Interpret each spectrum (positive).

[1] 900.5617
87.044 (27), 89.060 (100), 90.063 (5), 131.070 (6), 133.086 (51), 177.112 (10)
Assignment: Low-mass fragments fit 131.070 C6H11O3+, 89.060 C4H9O2+, 87.044 C4H7O2+. No confident formula. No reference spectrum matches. Retention time: 144 s.

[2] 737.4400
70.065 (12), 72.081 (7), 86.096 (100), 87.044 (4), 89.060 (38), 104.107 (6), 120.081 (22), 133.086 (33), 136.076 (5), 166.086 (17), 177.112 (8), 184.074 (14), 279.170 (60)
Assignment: Low-mass fragments fit 136.076 C8H10NO+, 120.081 C8H10N+, 104.107 C5H14NO+, 89.060 C4H9O2+, 86.096 C5H12N+, 72.081 C4H10N+, 70.065 C4H8N+. Tentative formulas, best first: C39H65N2O9S+ (98% of fragment height). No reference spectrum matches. Retention time: 120 s.

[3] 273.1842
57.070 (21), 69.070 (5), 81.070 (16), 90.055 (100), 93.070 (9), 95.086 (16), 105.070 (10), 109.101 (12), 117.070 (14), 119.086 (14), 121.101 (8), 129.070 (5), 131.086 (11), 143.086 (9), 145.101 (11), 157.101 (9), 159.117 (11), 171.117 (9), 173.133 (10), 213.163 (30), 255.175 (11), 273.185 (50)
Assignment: Ion formula C18H25O2+; adduct and structure open. Retention time: 255 s.
Annotated peaks: m/z 57.070 C4H9+; m/z 69.070 C5H9+; m/z 81.070 C6H9+; m/z 93.070 C7H9+; m/z 95.086 C7H11+; m/z 105.070 C8H9+; m/z 109.101 C8H13+; m/z 117.070 C9H9+; m/z 119.086 C9H11+; m/z 121.101 C9H13+; m/z 129.070 C10H9+; m/z 131.086 C10H11+; m/z 143.086 C11H11+; m/z 145.101 C11H13+; m/z 157.101 C12H13+; m/z 159.117 C12H15+; m/z 171.117 C13H15+; m/z 173.133 C13H17+; m/z 213.163 C16H21+ loss of C2H4O2; m/z 255.175 C18H23O+ loss of H2O; m/z 273.185 precursor

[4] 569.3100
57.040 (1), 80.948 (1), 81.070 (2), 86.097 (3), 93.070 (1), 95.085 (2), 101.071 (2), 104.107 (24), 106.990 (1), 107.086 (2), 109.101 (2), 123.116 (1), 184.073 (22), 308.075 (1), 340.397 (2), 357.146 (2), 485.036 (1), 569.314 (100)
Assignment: Low-mass fragments fit 123.116 C9H15+, 109.101 C8H13+, 107.086 C8H11+, 104.107 C5H14NO+, 101.071 C4H9N2O+, 95.085 C7H11+, 93.070 C7H9+, 86.097 C5H12N+, 81.070 C6H9+. No confident formula. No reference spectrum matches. Retention time: 262 s.

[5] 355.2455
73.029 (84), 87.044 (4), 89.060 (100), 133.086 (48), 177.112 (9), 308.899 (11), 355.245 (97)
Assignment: Low-mass fragments fit 89.060 C4H9O2+, 73.029 C3H5O2+. No confident formula. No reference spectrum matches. Retention time: 296 s.

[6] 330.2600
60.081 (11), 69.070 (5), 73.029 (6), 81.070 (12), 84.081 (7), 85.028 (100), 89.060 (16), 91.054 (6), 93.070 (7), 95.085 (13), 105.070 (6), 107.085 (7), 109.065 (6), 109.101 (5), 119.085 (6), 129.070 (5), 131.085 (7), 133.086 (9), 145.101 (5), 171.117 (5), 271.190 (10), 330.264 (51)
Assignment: Low-mass fragments fit 119.085 C9H11+, 109.101 C8H13+, 109.065 C7H9O+, 107.085 C8H11+, 105.070 C8H9+, 95.085 C7H11+, 93.070 C7H9+, 91.054 C7H7+, 89.060 C4H9O2+, 85.028 C4H5O2+, 84.081 C5H10N+, 81.070 C6H9+, 73.029 C3H5O2+, 69.070 C5H9+, 60.081 C3H10N+. No confident formula. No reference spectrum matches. Retention time: 201 s.

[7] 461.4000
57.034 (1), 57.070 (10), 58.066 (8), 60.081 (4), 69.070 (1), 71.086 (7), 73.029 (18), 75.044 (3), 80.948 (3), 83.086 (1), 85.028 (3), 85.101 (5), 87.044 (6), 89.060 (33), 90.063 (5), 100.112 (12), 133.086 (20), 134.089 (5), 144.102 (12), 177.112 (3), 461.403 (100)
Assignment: Low-mass fragments fit 144.102 C7H14NO2+, 100.112 C6H14N+, 89.060 C4H9O2+, 87.044 C4H7O2+, 85.101 C6H13+, 85.028 C4H5O2+, 75.044 C3H7O2+, 73.029 C3H5O2+, 71.086 C5H11+, 60.081 C3H10N+, 58.066 C3H8N+, 57.070 C4H9+. No confident formula. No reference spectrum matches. Retention time: 284 s.

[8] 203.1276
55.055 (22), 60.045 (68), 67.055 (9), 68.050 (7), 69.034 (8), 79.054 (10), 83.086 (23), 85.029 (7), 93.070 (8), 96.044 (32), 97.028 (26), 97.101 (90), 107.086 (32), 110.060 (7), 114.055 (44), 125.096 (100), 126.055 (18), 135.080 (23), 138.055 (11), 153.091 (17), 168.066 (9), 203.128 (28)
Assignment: Tentatively COC(=O)CCCCCCCC(=O)O or a related isomer (C10H18O4, [M+H]+). Retention time: 176 s.
Annotated peaks: m/z 55.055 C4H7+; m/z 67.055 C5H7+; m/z 69.034 C4H5O+; m/z 79.054 C6H7+; m/z 83.086 C6H11+; m/z 85.029 C4H5O2+; m/z 93.070 C7H9+; m/z 97.028 C5H5O2+; m/z 97.101 C7H13+; m/z 107.086 C8H11+ loss of C2H8O4; m/z 125.096 C8H13O+ loss of C2H6O3; m/z 135.080 C9H11O+ loss of CH8O3; m/z 153.091 C9H13O2+ loss of CH6O2; m/z 203.128 precursor
Possible structures for C10H18O4 [M+H]+ (probability): 0.26 COC(=O)CCCCCCCC(=O)O; 0.09 Sebacic acid, O=C(O)CCCCCCCCC(=O)O; 0.65 not listed

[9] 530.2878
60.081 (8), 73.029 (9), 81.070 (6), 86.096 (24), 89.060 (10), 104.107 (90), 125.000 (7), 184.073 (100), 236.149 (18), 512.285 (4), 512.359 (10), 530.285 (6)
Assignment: Tentative formulas, best first: C26H45NO8P+ (92% of fragment height). If right, neutral C26H44NO8P, [M+H]+. If C26H45NO8P+: main product ions: 236.149 C10H22NO5+, 184.073 C5H15NO4P+, 125.000 C2H6O4P+, 104.107 C5H14NO+, 89.060 C4H9O2+, 86.096 C5H12N+, 81.070 C6H9+, 73.029 C3H5O2+, 60.081 C3H10N+. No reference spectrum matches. Retention time: 192 s.

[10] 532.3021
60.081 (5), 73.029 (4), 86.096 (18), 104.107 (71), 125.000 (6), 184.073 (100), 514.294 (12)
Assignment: Probably PC 18:3, C26H46NO8P, as [M+H]+. Retention time: 188 s.
Annotated peaks: m/z 60.081 C3H10N+; m/z 73.029 C3H5O2+; m/z 86.096 C5H12N+; m/z 104.107 C5H14NO+; m/z 125.000 C2H6O4P+; m/z 184.073 C5H15NO4P+; m/z 514.294 C26H45NO7P+ loss of H2O

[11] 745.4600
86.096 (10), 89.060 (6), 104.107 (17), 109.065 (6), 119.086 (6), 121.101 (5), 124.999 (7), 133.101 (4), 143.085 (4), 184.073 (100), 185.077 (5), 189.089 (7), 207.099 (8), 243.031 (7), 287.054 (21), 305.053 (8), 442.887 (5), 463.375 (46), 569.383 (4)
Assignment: Low-mass fragments fit 121.101 C9H13+, 119.086 C9H11+, 109.065 C7H9O+, 104.107 C5H14NO+, 89.060 C4H9O2+, 86.096 C5H12N+. No confident formula. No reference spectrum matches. Retention time: 194 s.

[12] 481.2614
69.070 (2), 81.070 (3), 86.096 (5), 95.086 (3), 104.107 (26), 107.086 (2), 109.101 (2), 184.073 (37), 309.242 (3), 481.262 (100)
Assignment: Low-mass fragments fit 109.101 C8H13+, 107.086 C8H11+, 104.107 C5H14NO+, 95.086 C7H11+, 86.096 C5H12N+, 81.070 C6H9+, 69.070 C5H9+. No confident formula. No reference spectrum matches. Retention time: 230 s.

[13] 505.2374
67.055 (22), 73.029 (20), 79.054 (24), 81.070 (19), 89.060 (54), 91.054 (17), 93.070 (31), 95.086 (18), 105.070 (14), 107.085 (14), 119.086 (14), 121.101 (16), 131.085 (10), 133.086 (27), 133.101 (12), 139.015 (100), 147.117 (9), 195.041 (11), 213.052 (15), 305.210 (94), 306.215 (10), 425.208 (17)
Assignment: Low-mass fragments fit 147.117 C11H15+, 131.085 C10H11+, 121.101 C9H13+, 119.086 C9H11+, 107.085 C8H11+, 105.070 C8H9+, 95.086 C7H11+, 93.070 C7H9+, 91.054 C7H7+, 89.060 C4H9O2+, 81.070 C6H9+, 79.054 C6H7+, 73.029 C3H5O2+, 67.055 C5H7+. No confident formula. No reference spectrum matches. Retention time: 210 s.

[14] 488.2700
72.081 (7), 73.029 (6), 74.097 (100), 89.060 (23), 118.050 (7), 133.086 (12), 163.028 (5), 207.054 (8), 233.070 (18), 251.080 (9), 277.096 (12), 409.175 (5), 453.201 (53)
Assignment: Ion formula probably C20H42NO12+. Retention time: 113 s.
Annotated peaks: m/z 72.081 C4H10N+; m/z 73.029 C3H5O2+; m/z 74.097 C4H12N+; m/z 89.060 C4H9O2+; m/z 118.050 C4H8NO3+

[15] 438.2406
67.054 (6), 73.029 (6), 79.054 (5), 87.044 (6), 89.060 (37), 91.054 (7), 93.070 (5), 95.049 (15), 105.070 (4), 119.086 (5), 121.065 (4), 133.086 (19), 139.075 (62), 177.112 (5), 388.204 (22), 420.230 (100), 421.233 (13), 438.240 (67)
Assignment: Neutral losses: H2O to 420.230. Low-mass fragments fit 95.049 C6H7O+, 93.070 C7H9+, 91.054 C7H7+, 89.060 C4H9O2+, 87.044 C4H7O2+, 73.029 C3H5O2+, 67.054 C5H7+. Tentative formulas, best first: C23H37NO5P+ (95% of fragment height). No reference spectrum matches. Retention time: 158 s.

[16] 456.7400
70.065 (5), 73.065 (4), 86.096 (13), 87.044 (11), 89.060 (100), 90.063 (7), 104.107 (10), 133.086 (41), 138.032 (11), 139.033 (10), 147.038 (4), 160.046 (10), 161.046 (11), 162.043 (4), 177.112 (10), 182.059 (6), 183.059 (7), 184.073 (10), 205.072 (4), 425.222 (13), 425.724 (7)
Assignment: Low-mass fragments fit 104.107 C5H14NO+, 89.060 C4H9O2+, 87.044 C4H7O2+, 86.096 C5H12N+. No confident formula. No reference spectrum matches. Retention time: 143 s.

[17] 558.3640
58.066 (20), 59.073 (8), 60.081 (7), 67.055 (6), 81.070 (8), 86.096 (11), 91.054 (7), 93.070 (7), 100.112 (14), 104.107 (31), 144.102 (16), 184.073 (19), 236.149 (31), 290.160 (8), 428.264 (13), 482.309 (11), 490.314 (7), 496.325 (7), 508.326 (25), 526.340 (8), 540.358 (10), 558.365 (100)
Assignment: Tentative formulas, best first: C29H52NO9+ (92% of fragment height). If C29H52NO9+: main product ions: 508.326 C28H46NO7+, 496.325 C27H46NO7+, 482.309 C26H44NO7+, 428.264 C22H38NO7+, 290.160 C13H24NO6+, 236.149 C10H22NO5+, 144.102 C7H14NO2+, 104.107 C5H14NO+, 100.112 C6H14N+, 93.070 C7H9+, 91.054 C7H7+, 86.096 C5H12N+, 81.070 C6H9+, 67.055 C5H7+, 60.081 C3H10N+, 58.066 C3H8N+. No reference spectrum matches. Retention time: 164 s.

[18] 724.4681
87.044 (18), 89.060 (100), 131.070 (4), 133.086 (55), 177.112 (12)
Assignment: Ion formula probably C32H70NO16+. Retention time: 135 s.
Annotated peaks: m/z 87.044 C4H7O2+; m/z 89.060 C4H9O2+; m/z 131.070 C6H11O3+; m/z 177.112 C8H17O4+
Possible structures for C32H66O16 [M+NH4]+ (probability): 0.11 OCCOCCOCCOCCOCCOCCOCCOCCCCOCCOCCOCCOCCOCCOCCOCCO (in silico); 0.04 CCOCCOCCOCCOCCOCCOCCOCCOCCOCCOCCOCCOCCOCCOCCOCCO; 0.85 not listed

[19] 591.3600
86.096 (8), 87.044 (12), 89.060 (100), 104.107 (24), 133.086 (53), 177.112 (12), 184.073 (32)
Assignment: Low-mass fragments fit 104.107 C5H14NO+, 89.060 C4H9O2+, 87.044 C4H7O2+, 86.096 C5H12N+. No confident formula. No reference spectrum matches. Retention time: 174 s.

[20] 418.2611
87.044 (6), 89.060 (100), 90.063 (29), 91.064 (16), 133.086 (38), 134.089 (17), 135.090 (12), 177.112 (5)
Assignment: Low-mass fragments fit 89.060 C4H9O2+, 87.044 C4H7O2+. No confident formula. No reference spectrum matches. Retention time: 113 s.

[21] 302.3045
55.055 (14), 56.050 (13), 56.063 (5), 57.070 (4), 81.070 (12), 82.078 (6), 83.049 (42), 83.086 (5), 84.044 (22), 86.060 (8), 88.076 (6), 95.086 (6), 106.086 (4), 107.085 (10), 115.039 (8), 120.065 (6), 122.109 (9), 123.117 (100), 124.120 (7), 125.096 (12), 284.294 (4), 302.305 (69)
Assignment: Ion formula probably C18H40NO2+. A better scan would help confirm this. Retention time: 234 s.
Annotated peaks: m/z 55.055 C4H7+; m/z 56.050 C3H6N+; m/z 57.070 C4H9+; m/z 81.070 C6H9+; m/z 83.049 C5H7O+; m/z 83.086 C6H11+; m/z 86.060 C4H8NO+; m/z 88.076 C4H10NO+; m/z 95.086 C7H11+; m/z 106.086 C4H12NO2+; m/z 107.085 C8H11+; m/z 123.117 C9H15+; m/z 125.096 C8H13O+; m/z 284.294 C18H38NO+ loss of H2O; m/z 302.305 precursor
Possible structures for C18H36O2 [M+NH4]+ (probability): 0.10 stearic acid, CCCCCCCCCCCCCCCCCC(=O)O; 0.90 not listed

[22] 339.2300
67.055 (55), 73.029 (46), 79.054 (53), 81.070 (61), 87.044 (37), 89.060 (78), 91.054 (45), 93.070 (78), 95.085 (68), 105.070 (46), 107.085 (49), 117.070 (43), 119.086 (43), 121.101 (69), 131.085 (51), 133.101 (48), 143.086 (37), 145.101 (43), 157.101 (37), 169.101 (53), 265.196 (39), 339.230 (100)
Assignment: Ion formula probably C23H31O2+. A better scan would help confirm this. Retention time: 254 s.
Annotated peaks: m/z 67.055 C5H7+; m/z 73.029 C3H5O2+; m/z 79.054 C6H7+; m/z 81.070 C6H9+; m/z 87.044 C4H7O2+; m/z 91.054 C7H7+; m/z 93.070 C7H9+; m/z 95.085 C7H11+; m/z 105.070 C8H9+; m/z 107.085 C8H11+; m/z 117.070 C9H9+; m/z 119.086 C9H11+; m/z 121.101 C9H13+; m/z 131.085 C10H11+; m/z 143.086 C11H11+; m/z 145.101 C11H13+; m/z 157.101 C12H13+; m/z 169.101 C13H13+; m/z 265.196 C20H25+ loss of C3H6O2; m/z 339.230 precursor

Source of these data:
Source given for the study: environmental samples
Instrument: Q Exactive
Preparation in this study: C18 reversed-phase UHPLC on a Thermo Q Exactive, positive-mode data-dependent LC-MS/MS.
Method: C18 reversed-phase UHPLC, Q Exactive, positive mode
Project: EMP 500 Metabolomics
Tags: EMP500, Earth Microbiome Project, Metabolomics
